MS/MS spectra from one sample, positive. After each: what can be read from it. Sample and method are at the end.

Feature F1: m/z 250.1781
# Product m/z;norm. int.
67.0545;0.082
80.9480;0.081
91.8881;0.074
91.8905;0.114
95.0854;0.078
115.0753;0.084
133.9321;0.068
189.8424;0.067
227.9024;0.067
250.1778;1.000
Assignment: The ion is C13H25NNaO2+. This ion alone may not settle the call. Eluted at 5.8 min.

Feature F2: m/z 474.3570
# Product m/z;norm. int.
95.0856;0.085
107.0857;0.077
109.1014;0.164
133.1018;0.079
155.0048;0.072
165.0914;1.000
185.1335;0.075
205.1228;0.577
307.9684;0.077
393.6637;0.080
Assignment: Likely formula C29H44O4 ([M+NH4]+, ion C29H48NO4+). Eluted at 5.8 min.
Peak assignments: 205.1228 C13H17O2+ | 185.1335 C14H17+ | 165.0914 C10H13O2+ | 133.1018 C10H13+ | 109.1014 C8H13+ | 107.0857 C8H11+ | 95.0856 C7H11+
Ranked candidates for C29H44O4 [M+NH4]+: CC(=CCCC(C)=CCCC1(C)CCc2c(C)c(O)c(C)c(C)c2O1)CCC=C(CO)CO: 0.32 | COc1cc(C)c(OC)c(CC=C(C)CC(O)C=C(C)CCC=C(C)C(O)CC=C(C)C)c1 (in silico): 0.07 | not listed: 0.61

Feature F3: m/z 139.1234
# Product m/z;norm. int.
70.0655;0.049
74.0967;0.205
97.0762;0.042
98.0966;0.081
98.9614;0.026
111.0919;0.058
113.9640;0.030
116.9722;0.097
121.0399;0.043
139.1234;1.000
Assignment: Ion formula probably C8H15N2+. This scan alone may not settle the call. Eluted at 5.8 min.
Peak assignments: 139.1234 C8H15N2+ (precursor) | 111.0919 C6H11N2+ loss of C2H4 | 98.0966 C6H12N+ loss of C2H3N | 97.0762 C5H9N2+ loss of C3H6 | 74.0967 C4H12N+ loss of C4H3N | 70.0655 C4H8N+ loss of C4H7N

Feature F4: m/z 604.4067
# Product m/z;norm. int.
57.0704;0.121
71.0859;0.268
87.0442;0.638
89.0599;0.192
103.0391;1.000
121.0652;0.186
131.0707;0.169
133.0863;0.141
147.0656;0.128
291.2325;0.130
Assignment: [M+NH4]+ of C31H54O10; a weak lead is CCCCCCCCCc1ccc(OCCOCCOCCOCCOCCOCCOCCOCC(=O)O)cc1 or something close to it. Eluted at 5.8 min.
Peak assignments: 291.2325 C19H31O2+ | 147.0656 C6H11O4+ | 133.0863 C6H13O3+ | 131.0707 C6H11O3+ | 121.0652 C8H9O+ | 103.0391 C4H7O3+ | 89.0599 C4H9O2+ | 87.0442 C4H7O2+ | 71.0859 C5H11+ | 57.0704 C4H9+
Ranked candidates for C31H54O10 [M+NH4]+: CCCCCCCCCc1ccc(OCCOCCOCCOCCOCCOCCOCCOCC(=O)O)cc1: 0.39 | CCC(C)CCC(CC)c1ccc(OCCOCCOCCOCCOCCOCCOCCOCC(=O)O)cc1: 0.05 | CCCCCCC(C)(C)c1ccc(OCCOCCOCCOCCOCCOCCOCCOCC(=O)O)cc1 (in silico): 0.03 | not listed: 0.53

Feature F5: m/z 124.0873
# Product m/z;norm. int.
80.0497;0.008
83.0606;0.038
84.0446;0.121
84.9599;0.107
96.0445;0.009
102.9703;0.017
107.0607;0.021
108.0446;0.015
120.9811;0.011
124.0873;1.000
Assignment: Ion formula probably C6H10N3+. The call may need more than this one scan. Eluted at 5.8 min.

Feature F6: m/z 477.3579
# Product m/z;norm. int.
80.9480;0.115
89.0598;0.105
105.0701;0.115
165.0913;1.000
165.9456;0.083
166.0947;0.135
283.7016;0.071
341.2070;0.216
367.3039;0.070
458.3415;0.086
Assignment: Ion formula probably C29H49O5+. Eluted at 5.9 min.
Peak assignments: 165.0913 C10H13O2+ | 105.0701 C8H9+

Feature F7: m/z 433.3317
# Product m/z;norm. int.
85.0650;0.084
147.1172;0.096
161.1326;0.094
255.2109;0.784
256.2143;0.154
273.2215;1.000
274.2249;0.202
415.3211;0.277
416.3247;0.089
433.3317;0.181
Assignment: [M+H]+ of C27H44O4; a weak lead is Barbourgenin, CC1C2C(CC3C4CCC5CC(O)CCC5(C)C4CCC32C)OC12CCC(CO)CO2 or something close to it. Eluted at 5.9 min.
Peak assignments: 433.3317 C27H45O4+ (precursor) | 415.3211 C27H43O3+ loss of H2O | 273.2215 C19H29O+ loss of C8H16O3 | 255.2109 C19H27+ loss of C8H18O4 | 161.1326 C12H17+ | 147.1172 C11H15+ | 85.0650 C5H9O+

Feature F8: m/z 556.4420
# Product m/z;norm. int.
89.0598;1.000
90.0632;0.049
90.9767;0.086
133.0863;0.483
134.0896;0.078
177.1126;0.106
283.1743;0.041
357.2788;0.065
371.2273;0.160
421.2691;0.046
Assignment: [M+NH4]+ of C28H58O9; probably Octaethylene glycol monododecyl ether, CCCCCCCCCCCCOCCOCCOCCOCCOCCOCCOCCOCCO or a near isomer. Eluted at 5.9 min.
Peak assignments: 371.2273 C16H35O9+ loss of C12H27N | 177.1126 C8H17O4+ | 133.0863 C6H13O3+ | 89.0598 C4H9O2+
Ranked candidates for C28H58O9 [M+NH4]+: Octaethylene glycol monododecyl ether, CCCCCCCCCCCCOCCOCCOCCOCCOCCOCCOCCOCCO: 0.72 | not listed: 0.28

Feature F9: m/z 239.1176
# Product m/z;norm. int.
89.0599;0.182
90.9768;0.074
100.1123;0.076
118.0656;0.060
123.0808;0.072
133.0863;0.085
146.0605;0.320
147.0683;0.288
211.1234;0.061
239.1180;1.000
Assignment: Ion formula probably C15H15N2O+. This scan alone may not settle the call. Eluted at 5.9 min.
Peak assignments: 239.1180 C15H15N2O+ (precursor) | 211.1234 C14H15N2+ loss of CO | 147.0683 C9H9NO+• | 146.0605 C9H8NO+ loss of C6H7N | 123.0808 C8H11O+ loss of C7H4N2 | 118.0656 C8H8N+ loss of C7H7NO

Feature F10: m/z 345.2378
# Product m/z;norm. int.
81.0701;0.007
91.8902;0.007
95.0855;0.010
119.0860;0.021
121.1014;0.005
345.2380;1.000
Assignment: Low-mass fragments fit 121.1014 C9H13+, 119.0860 C9H11+, 95.0855 C7H11+, 81.0701 C6H9+. Eluted at 5.9 min.

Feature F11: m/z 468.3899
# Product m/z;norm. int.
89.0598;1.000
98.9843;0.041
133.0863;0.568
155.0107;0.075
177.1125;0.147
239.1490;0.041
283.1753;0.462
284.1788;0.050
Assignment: Likely formula C24H50O7 ([M+NH4]+, ion C24H54NO7+). Class: Organooxygen compounds. Eluted at 5.9 min.
Peak assignments: 283.1753 C12H27O7+ loss of C12H27N | 239.1490 C10H23O6+
Ranked candidates for C24H50O7 [M+NH4]+: Hexaethylene glycol monododecyl ether, CCCCCCCCCCCCOCCOCCOCCOCCOCCOCCO: 0.15 | CCCCCCCCCCC(C)OCCOCCOCCOCCOCCOCCO (in silico): 0.05 | CCCCCCCC(CCCC)OCCOCCOCCOCCOCCOCCO: 0.04 | not listed: 0.76

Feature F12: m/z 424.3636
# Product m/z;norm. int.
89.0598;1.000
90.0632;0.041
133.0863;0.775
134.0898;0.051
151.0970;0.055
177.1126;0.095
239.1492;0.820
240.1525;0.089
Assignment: [M+NH4]+ of C22H46O6; probably Laureth-5, CCCCCCCCCCCCOCCOCCOCCOCCOCCO or a near isomer. Class: Organooxygen compounds. Eluted at 6.0 min.
Peak assignments: 239.1492 C10H23O6+ loss of C12H27N | 151.0970 C6H15O4+
Ranked candidates for C22H46O6 [M+NH4]+: Laureth-5, CCCCCCCCCCCCOCCOCCOCCOCCOCCO: 0.49 | CCCCCCCCCCC(C)OCCOCCOCCOCCOCCO: 0.17 | CCCCCCCCCC(CC)OCCOCCOCCOCCOCCO: 0.09 | CCCCCCCC(CCCC)OCCOCCOCCOCCOCCO: 0.04 | not listed: 0.21

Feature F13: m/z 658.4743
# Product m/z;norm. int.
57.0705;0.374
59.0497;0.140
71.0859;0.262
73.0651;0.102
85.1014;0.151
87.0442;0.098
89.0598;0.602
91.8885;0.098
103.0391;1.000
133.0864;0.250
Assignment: [M+NH4]+ of C32H64O12; a weak lead is CCCCCCCCCCCCOCCOCCOCCOCCOCCOCCOCCOCCOCCOCC(=O)O or something close to it. Eluted at 6.0 min.
Peak assignments: 133.0864 C6H13O3+ | 103.0391 C4H7O3+ | 89.0598 C4H9O2+ | 87.0442 C4H7O2+ | 85.1014 C6H13+ | 73.0651 C4H9O+ | 71.0859 C5H11+ | 59.0497 C3H7O+ | 57.0705 C4H9+
Ranked candidates for C32H64O12 [M+NH4]+: CCCCCCCCCCCCOCCOCCOCCOCCOCCOCCOCCOCCOCCOCC(=O)O: 0.69 | not listed: 0.31

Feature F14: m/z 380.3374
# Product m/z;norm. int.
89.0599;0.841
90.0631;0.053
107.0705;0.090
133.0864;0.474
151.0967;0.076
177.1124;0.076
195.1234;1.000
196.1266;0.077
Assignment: [M+NH4]+ of C20H42O5; a weak lead is 3,6,9,12-Tetraoxatetracosan-1-ol, CCCCCCCCCCCCOCCOCCOCCOCCO or something close to it. Eluted at 6.0 min.
Peak assignments: 195.1234 C8H19O5+ loss of C12H27N | 151.0967 C6H15O4+ | 107.0705 C4H11O3+
Ranked candidates for C20H42O5 [M+NH4]+: 3,6,9,12-Tetraoxatetracosan-1-ol, CCCCCCCCCCCCOCCOCCOCCOCCO: 0.69 | 2-[2-[2-(2-dodecan-2-yloxyethoxy)ethoxy]ethoxy]ethanol, CCCCCCCCCCC(C)OCCOCCOCCOCCO: 0.09 | 2-[2-[2-(2-dodecan-3-yloxyethoxy)ethoxy]ethoxy]ethanol, CCCCCCCCCC(CC)OCCOCCOCCOCCO: 0.06 | not listed: 0.16

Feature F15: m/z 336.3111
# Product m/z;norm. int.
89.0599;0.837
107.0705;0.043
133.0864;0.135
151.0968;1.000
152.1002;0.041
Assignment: [M+NH4]+ of C18H38O4; probably Triethylene Glycol Monododecyl Ether, CCCCCCCCCCCCOCCOCCOCCO or a near isomer. Eluted at 6.0 min.
Peak assignments: 151.0968 C6H15O4+ loss of C12H27N | 107.0705 C4H11O3+
Ranked candidates for C18H38O4 [M+NH4]+: Triethylene Glycol Monododecyl Ether, CCCCCCCCCCCCOCCOCCOCCO: 0.78 | 2-[2-(2-dodecan-2-yloxyethoxy)ethoxy]ethanol, CCCCCCCCCCC(C)OCCOCCOCCO: 0.05 | 2-[2-(2-dodecan-3-yloxyethoxy)ethoxy]ethanol, CCCCCCCCCC(CC)OCCOCCOCCO: 0.04 | not listed: 0.13

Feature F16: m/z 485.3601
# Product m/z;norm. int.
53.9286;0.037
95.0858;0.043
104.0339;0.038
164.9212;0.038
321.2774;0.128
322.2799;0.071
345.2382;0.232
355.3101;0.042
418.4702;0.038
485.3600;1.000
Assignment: Ion formula probably C29H50NaO4+. This ion alone may not settle the call. Eluted at 6.0 min.

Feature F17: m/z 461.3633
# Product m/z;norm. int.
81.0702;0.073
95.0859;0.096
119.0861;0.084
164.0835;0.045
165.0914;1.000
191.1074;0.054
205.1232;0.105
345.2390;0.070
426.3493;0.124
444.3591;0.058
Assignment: Likely formula C29H48O4 ([M+H]+, ion C29H49O4+). Eluted at 6.0 min.
Peak assignments: 426.3493 C29H46O2+• | 205.1232 C13H17O2+ | 191.1074 C12H15O2+ | 165.0914 C10H13O2+ | 119.0861 C9H11+ | 95.0859 C7H11+ | 81.0702 C6H9+
Ranked candidates for C29H48O4 [M+H]+: 13'-carboxy-alpha-tocopherol, Cc1c(C)c2c(c(C)c1O)CCC(C)(CCCC(C)CCCC(C)CCCC(C)C(=O)O)O2: 0.30 | not listed: 0.70

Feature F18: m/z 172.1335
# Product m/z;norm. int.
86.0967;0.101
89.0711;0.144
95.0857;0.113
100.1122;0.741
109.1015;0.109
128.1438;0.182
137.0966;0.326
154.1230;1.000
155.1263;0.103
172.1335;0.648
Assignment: [M+H]+ of C9H17NO2; probably gabapentin, NCC1(CC(=O)O)CCCCC1 or a near isomer. Eluted at 6.0 min.
Peak assignments: 172.1335 C9H18NO2+ (precursor) | 154.1230 C9H16NO+ loss of H2O | 137.0966 C9H13O+ loss of H2O + NH3 | 128.1438 C8H18N+ loss of CO2 | 109.1015 C8H13+ loss of CH5NO2 | 100.1122 C6H14N+ loss of C3H4O2 | 95.0857 C7H11+ loss of C2H7NO2 | 86.0967 C5H12N+ loss of C4H6O2
Ranked candidates for C9H17NO2 [M+H]+: gabapentin, NCC1(CC(=O)O)CCCCC1: 0.45 | not listed: 0.55

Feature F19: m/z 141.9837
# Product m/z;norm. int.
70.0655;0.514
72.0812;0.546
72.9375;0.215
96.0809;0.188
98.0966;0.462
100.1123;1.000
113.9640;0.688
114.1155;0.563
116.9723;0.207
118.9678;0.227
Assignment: No confident match or formula. Eluted at 6.0 min.

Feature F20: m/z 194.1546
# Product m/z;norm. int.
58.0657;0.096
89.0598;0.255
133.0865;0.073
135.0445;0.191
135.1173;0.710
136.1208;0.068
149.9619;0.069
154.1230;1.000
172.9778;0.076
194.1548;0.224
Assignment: Ion formula probably C12H20NO+. The call may need more than this one scan. Eluted at 6.0 min.
Peak assignments: 194.1548 C12H20NO+ (precursor) | 154.1230 C9H16NO+ loss of C3H4 | 135.1173 C10H15+ loss of C2H5NO | 58.0657 C3H8N+ loss of C9H12O

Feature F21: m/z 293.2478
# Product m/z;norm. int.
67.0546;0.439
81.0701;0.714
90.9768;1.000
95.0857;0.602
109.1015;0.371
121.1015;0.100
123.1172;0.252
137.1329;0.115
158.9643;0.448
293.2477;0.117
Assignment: The ion is C19H33O2+. Eluted at 6.0 min.
Peak assignments: 293.2477 C19H33O2+ (precursor) | 137.1329 C10H17+ loss of C9H16O2 | 123.1172 C9H15+ loss of C10H18O2 | 121.1015 C9H13+ loss of C10H20O2 | 109.1015 C8H13+ loss of C11H20O2 | 95.0857 C7H11+ loss of C12H22O2 | 81.0701 C6H9+ | 67.0546 C5H7+

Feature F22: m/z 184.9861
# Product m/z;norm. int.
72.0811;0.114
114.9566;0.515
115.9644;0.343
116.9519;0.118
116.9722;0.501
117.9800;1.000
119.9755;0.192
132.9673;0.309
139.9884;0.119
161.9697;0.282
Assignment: Reads as inorganic or metal-containing ion. This scan alone may not settle the call. Eluted at 6.1 min.

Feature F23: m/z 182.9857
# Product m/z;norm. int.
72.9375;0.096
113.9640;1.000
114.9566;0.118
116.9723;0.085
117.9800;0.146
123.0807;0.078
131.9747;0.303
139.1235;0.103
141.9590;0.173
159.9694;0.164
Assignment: Reads as inorganic or metal-containing ion. Eluted at 6.1 min.

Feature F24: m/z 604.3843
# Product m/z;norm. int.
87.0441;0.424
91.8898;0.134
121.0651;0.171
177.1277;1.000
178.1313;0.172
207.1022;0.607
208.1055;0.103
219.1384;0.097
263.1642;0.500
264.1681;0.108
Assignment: [M+NH4]+ of C34H50O8, probably Cc1cc(CCC(=O)OCCOCCOCCOC(=O)CCc2cc(C)c(O)c(C(C)(C)C)c2)cc(C(C)(C)C)c1O. Class: Benzene and substituted derivatives. Eluted at 6.1 min.
Peak assignments: 263.1642 C16H23O3+ from *CCOC(=O)CCc1cc(C)c(O)c(C(C)(C)C)c1 | 219.1384 C14H19O2+ from *C(=O)CCc1cc(C)c(O)c(C(C)(C)C)c1 | 207.1022 C12H15O3+ | 177.1277 C12H17O+ from *Cc1cc(C)c(O)c(C(C)(C)C)c1 | 121.0651 C8H9O+ | 87.0441 C4H7O2+
Ranked candidates for C34H50O8 [M+NH4]+: Cc1cc(CCC(=O)OCCOCCOCCOC(=O)CCc2cc(C)c(O)c(C(C)(C)C)c2)cc(C(C)(C)C)c1O: 0.85 | not listed: 0.15

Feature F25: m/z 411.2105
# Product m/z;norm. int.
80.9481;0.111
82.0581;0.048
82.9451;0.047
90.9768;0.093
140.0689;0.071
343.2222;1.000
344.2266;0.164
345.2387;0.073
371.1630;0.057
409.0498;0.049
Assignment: Ranked ion formulas (unconfirmed): C24H31N2O2S+ (30% of fragment height). Eluted at 6.1 min.

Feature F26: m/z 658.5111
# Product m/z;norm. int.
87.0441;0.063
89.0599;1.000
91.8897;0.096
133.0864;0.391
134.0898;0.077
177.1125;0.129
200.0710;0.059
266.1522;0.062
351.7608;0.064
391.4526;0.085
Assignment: Likely formula C33H68O11 ([M+NH4]+, ion C33H72NO11+). Eluted at 6.1 min.
Peak assignments: 200.0710 C12H10NO2+ | 177.1125 C8H17O4+ | 133.0864 C6H13O3+ | 89.0599 C4H9O2+ | 87.0441 C4H7O2+
Ranked candidates for C33H68O11 [M+NH4]+: C13-Alcohol-10-ethoxylate, CCCCCCCCCCCCCOCCOCCOCCOCCOCCOCCOCCOCCOCCOCCO: 0.22 | CCCCCCCCCCCC(C)OCCOCCOCCOCCOCCOCCOCCOCCOCCOCCO: 0.20 | CC(C)CCCCCCCCCCOCCOCCOCCOCCOCCOCCOCCOCCOCCOCCO: 0.05 | not listed: 0.53

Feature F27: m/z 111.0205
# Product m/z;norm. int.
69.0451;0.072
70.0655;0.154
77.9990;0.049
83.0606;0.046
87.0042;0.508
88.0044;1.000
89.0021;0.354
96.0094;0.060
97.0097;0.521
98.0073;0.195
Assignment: Not annotated. Eluted at 6.2 min.

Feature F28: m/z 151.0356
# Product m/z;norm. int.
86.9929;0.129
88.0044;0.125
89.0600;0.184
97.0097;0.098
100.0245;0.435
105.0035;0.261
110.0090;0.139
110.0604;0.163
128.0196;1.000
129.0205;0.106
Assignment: Probably not a sample metabolite as such: magnesium adduct ion, MgC5H7N2O2+. Eluted at 6.2 min.

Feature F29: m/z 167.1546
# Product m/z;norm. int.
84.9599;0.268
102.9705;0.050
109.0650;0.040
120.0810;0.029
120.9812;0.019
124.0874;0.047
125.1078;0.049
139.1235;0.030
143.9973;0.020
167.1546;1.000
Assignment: Ion formula probably C10H19N2+. The call may need more than this one scan. Eluted at 6.2 min.

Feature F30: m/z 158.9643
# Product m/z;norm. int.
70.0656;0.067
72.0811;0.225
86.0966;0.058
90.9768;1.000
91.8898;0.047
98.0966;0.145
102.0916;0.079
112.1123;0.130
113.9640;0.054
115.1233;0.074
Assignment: Unassigned. Eluted at 6.2 min.

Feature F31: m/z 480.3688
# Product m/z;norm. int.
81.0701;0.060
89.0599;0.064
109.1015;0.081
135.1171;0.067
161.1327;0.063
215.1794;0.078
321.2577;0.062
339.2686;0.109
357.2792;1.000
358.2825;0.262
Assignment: Ion formula probably C28H50NO5+. Some main peaks are unassigned, so the spectrum may be mixed. Eluted at 6.2 min.

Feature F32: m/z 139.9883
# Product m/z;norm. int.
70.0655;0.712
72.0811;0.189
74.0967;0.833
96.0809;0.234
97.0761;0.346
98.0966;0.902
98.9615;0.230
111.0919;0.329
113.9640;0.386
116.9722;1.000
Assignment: Reads as inorganic or metal-containing ion. This scan alone may not settle the call. Eluted at 6.2 min.

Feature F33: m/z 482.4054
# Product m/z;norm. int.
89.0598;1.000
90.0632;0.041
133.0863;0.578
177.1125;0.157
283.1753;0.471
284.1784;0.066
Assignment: Likely formula C25H52O7 ([M+NH4]+, ion C25H56NO7+). Eluted at 6.2 min.
Peak assignments: 283.1753 C12H27O7+ loss of C13H29N
Ranked candidates for C25H52O7 [M+NH4]+: CCCCCCCCCCCCCOCCOCCOCCOCCOCCOCCO: 0.27 | CCCCCCCCCCCC(C)OCCOCCOCCOCCOCCOCCO (in silico): 0.08 | not listed: 0.65

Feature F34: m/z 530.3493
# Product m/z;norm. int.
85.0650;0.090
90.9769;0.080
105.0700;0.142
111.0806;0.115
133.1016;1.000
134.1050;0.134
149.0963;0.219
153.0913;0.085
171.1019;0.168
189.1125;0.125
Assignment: Ion formula probably C31H48NO6+. Eluted at 6.3 min.
Peak assignments: 189.1125 C9H17O4+ | 171.1019 C9H15O3+ | 153.0913 C9H13O2+ | 149.0963 C10H13O+ | 133.1016 C10H13+ | 111.0806 C7H11O+ | 105.0700 C8H9+ | 85.0650 C5H9O+

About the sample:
Organism: Homo sapiens
Acquired on: Q Exactive
Preparation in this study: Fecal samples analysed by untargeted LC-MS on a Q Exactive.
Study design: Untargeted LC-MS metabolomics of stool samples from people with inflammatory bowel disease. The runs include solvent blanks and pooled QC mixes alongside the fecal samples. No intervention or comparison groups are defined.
Clinical group: inflammatory bowel disease
Material: feces
Data set: IBD Stool Samples Metabolomics
MassIVE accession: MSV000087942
